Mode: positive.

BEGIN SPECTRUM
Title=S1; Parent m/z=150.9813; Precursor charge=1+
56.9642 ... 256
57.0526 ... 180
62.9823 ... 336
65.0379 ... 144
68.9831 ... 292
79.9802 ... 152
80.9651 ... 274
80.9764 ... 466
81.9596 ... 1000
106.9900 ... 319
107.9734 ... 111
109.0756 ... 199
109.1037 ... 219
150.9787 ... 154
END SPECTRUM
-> Precursor loses CO2 to 106.9900. tR 117 s.

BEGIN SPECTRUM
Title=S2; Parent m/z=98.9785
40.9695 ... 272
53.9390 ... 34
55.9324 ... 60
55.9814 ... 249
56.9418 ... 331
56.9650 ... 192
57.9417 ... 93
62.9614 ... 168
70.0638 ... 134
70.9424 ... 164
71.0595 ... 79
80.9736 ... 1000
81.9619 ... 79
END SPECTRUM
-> No annotation. tR 120 s.

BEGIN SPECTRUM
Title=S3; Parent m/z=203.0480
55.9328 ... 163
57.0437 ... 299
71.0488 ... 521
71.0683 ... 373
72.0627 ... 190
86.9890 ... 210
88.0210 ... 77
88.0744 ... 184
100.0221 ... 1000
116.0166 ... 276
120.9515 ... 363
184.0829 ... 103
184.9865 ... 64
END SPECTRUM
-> By mass alone: 88.0744 C4H10NO+, 57.0437 C2H5N2+. tR 121 s.

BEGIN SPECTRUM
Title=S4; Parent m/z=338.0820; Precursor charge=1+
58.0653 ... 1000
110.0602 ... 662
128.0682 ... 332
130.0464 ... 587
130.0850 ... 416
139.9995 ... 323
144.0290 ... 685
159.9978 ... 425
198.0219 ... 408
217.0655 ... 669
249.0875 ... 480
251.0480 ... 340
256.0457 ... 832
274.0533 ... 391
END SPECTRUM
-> By mass alone: 110.0602 C6H8NO+, 58.0653 C3H8N+. tR 129 s.

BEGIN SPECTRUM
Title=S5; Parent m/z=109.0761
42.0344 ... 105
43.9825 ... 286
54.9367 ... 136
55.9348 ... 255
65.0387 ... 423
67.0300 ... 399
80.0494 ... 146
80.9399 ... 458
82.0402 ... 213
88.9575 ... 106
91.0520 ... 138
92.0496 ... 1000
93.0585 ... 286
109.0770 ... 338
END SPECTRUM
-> Ion C6H9N2+, likely [M+H]+ of C6H8N2; structure open. tR 130 s.

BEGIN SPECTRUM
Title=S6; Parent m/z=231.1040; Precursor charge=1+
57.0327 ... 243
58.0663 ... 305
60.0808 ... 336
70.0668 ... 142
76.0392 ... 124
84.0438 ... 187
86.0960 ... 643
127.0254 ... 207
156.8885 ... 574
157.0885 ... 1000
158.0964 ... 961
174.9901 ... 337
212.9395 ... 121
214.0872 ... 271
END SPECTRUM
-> By mass alone: 57.0327 C3H5O+. tR 130 s.

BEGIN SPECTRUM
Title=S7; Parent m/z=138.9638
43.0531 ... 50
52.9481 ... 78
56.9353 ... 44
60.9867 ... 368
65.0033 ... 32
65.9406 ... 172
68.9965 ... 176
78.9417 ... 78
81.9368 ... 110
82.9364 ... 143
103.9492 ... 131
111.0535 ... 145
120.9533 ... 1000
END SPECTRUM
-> Reads as inorganic or metal-containing ion. (p = 0.80). tR 132 s.

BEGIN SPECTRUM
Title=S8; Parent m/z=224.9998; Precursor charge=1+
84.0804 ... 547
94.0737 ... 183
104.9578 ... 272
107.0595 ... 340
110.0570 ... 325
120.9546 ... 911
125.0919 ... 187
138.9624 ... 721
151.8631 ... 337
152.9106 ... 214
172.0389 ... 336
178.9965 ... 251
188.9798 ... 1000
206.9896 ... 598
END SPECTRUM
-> Unassigned. tR 134 s.

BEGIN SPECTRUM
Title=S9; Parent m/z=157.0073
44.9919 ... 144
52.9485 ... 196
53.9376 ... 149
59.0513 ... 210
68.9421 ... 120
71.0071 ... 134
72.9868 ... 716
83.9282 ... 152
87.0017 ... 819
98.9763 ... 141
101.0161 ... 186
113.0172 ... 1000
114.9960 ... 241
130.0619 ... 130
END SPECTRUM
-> Precursor loses C2H2O to 114.9960, CO2 to 113.0172, C3H2O3 to 71.0071. tR 134 s.

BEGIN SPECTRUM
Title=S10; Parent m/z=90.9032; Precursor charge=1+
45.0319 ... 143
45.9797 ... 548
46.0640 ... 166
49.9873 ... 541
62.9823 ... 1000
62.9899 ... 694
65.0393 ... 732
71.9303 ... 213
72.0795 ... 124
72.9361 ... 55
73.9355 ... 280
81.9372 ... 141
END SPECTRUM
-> Reads as inorganic or metal-containing ion. (p = 0.80). tR 138 s.

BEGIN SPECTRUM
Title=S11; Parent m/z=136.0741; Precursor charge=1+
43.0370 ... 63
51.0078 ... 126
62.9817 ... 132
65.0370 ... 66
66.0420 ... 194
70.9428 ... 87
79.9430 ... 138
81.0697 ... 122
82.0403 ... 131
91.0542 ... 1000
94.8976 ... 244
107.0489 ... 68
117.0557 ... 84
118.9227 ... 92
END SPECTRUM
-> By mass alone: 91.0542 C7H7+, 81.0697 C6H9+. Possible markers: 91.0542 (benzyl or tropylium). tR 140 s.

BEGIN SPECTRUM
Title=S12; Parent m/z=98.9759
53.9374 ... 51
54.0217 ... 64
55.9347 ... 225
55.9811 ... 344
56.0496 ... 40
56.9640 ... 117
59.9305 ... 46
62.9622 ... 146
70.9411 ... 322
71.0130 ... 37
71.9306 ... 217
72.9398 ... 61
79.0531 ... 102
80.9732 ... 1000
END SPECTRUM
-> Reads as inorganic or metal-containing ion. (p = 0.80). tR 140 s.

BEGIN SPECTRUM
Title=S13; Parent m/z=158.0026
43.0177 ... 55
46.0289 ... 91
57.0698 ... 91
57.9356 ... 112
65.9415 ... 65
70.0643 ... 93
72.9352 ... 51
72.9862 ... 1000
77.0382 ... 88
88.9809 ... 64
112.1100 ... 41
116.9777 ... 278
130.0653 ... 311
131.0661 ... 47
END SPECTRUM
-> Reads as inorganic or metal-containing ion. (p = 0.80). tR 142 s.

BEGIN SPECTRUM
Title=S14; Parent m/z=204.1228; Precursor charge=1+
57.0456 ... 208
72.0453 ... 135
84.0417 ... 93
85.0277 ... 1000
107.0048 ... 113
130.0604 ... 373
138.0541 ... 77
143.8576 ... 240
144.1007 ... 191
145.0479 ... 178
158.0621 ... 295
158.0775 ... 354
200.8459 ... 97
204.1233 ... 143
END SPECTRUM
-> Composition C9H18NO4+; not identified further. tR 142 s.

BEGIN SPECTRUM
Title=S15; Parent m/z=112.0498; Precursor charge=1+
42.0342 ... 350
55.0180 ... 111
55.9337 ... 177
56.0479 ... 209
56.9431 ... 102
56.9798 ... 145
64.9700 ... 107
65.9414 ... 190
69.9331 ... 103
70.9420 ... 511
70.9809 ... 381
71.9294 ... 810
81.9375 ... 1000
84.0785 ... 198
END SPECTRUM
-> Ion formula probably C4H6N3O+. The call may need more than this one scan. Some main peaks are unassigned, so the spectrum may be mixed. tR 144 s.

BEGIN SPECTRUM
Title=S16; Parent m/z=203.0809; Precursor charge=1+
58.9954 ... 361
60.0548 ... 130
73.0093 ... 60
76.0413 ... 117
100.0231 ... 257
112.0854 ... 62
116.0160 ... 357
116.0712 ... 62
120.9543 ... 159
130.0652 ... 896 C9H8N+
143.8581 ... 62
157.0754 ... 1000 C10H9N2+
158.0798 ... 65
203.0812 ... 519 precursor
END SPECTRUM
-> Ion formula probably C11H11N2O2+. (p = 0.60). tR 145 s.

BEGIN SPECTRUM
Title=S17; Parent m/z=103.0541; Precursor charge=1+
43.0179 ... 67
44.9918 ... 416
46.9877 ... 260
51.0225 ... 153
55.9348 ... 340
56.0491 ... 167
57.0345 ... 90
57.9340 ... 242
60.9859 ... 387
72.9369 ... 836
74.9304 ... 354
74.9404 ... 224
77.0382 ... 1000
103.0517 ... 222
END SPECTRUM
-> Ion formula probably C8H7+. The call may need more than this one scan. Some main peaks are unassigned, so the spectrum may be mixed. tR 146 s.

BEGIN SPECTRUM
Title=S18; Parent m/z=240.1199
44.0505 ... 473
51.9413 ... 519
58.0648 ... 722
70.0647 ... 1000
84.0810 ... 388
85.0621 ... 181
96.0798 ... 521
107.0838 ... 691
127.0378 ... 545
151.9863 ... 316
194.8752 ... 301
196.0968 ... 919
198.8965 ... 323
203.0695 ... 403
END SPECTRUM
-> By mass alone: 96.0798 C6H10N+, 84.0810 C5H10N+, 70.0647 C4H8N+, 58.0648 C3H8N+. Possible markers: 84.0810 (lysine or pipecolate immonium), 70.0647 (proline immonium). tR 148 s.

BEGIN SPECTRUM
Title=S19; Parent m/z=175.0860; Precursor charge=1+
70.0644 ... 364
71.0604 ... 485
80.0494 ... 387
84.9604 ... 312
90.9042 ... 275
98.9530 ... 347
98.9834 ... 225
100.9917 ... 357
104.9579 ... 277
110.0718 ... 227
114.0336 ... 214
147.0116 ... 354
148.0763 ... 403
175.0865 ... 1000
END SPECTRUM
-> By mass alone: 80.0494 C5H6N+, 71.0604 C3H7N2+. tR 148 s.

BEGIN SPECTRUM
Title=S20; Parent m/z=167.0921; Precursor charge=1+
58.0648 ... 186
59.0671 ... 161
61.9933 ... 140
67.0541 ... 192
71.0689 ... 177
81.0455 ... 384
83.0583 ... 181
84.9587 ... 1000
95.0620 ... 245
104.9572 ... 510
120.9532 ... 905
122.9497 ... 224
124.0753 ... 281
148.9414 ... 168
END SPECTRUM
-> By mass alone: 81.0455 C4H5N2+, 58.0648 C3H8N+. tR 150 s.

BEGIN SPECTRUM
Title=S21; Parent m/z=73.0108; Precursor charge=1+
44.9800 ... 1000 CHS+
46.9954 ... 137 CH3S+
55.9347 ... 57
57.9875 ... 269
73.0108 ... 171 precursor
END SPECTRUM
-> Ion formula probably C3H5S+. Possibly formed in the source. (p = 0.70). tR 151 s.

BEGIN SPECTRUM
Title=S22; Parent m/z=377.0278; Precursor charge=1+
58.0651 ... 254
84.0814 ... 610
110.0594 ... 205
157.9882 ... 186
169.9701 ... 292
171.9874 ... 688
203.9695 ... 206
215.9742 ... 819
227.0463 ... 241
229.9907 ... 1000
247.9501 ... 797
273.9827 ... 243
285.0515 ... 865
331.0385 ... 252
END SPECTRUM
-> By mass alone: 84.0814 C5H10N+, 58.0651 C3H8N+. Possible markers: 84.0814 (lysine or pipecolate immonium). tR 152 s.

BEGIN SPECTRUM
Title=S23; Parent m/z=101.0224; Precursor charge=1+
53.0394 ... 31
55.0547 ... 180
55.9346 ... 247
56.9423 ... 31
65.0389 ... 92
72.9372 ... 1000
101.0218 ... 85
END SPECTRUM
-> No confident match or formula. tR 153 s.

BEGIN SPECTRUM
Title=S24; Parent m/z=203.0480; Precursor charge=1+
44.0500 ... 235 C2H6N+
58.9959 ... 446
69.0695 ... 216 C5H9+
86.0968 ... 773
86.9891 ... 138 C3H3OS+
88.0206 ... 62 C3H6NS+
100.0216 ... 1000 C4H6NS+
116.0162 ... 292 C4H6NOS+
127.0388 ... 78 C6H7O3+
128.0150 ... 125 C5H6NOS+
132.0280 ... 211
157.0445 ... 127
157.0717 ... 83
184.8515 ... 88
END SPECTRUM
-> Ion C7H11N2O3S+, likely [M+H]+ of C7H10N2O3S; structure open. (p = 0.72). tR 156 s.

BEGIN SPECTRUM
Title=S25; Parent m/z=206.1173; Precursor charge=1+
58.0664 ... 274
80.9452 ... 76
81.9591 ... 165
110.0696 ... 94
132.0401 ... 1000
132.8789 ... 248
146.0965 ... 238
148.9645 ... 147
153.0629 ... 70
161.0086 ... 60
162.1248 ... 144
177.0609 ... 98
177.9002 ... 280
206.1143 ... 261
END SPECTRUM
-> Ion formula probably C12H16NO2+. Some main peaks are unassigned, so the spectrum may be mixed. tR 157 s.

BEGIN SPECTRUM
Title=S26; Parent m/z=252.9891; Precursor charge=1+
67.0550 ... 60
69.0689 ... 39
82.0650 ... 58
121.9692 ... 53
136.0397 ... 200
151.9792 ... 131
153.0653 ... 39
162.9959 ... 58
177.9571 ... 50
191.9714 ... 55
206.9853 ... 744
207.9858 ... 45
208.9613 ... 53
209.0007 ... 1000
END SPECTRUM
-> Not annotated. tR 157 s.

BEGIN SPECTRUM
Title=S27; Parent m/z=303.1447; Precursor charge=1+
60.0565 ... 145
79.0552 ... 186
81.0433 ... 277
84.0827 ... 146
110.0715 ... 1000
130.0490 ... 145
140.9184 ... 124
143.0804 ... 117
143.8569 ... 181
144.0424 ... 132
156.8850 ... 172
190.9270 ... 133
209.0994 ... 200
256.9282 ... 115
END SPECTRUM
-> By mass alone: 143.0804 C6H11N2O2+, 130.0490 C5H8NO3+. tR 158 s.

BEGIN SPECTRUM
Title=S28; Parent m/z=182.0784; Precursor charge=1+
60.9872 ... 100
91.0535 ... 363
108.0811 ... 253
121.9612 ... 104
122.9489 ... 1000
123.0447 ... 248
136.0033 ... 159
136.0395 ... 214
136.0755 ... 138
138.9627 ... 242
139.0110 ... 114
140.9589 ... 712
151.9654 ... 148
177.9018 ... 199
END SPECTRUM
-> No annotation. tR 160 s.

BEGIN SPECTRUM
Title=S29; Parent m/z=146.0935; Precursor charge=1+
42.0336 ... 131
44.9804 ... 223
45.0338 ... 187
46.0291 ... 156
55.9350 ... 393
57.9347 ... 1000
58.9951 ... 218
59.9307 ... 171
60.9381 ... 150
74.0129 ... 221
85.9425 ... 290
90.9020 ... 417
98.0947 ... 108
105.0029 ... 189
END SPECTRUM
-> By mass alone: 98.0947 C6H12N+, 45.0338 C2H5O+, 42.0336 C2H4N+. tR 161 s.

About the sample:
Sample origin: Homo sapiens
Acquired on: 6545 Q-TOF LC/MS
Study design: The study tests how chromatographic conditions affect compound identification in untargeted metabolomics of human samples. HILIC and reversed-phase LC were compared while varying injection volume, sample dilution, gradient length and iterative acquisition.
Dose: 5 uL injection
Method: reversed-phase LC
Study: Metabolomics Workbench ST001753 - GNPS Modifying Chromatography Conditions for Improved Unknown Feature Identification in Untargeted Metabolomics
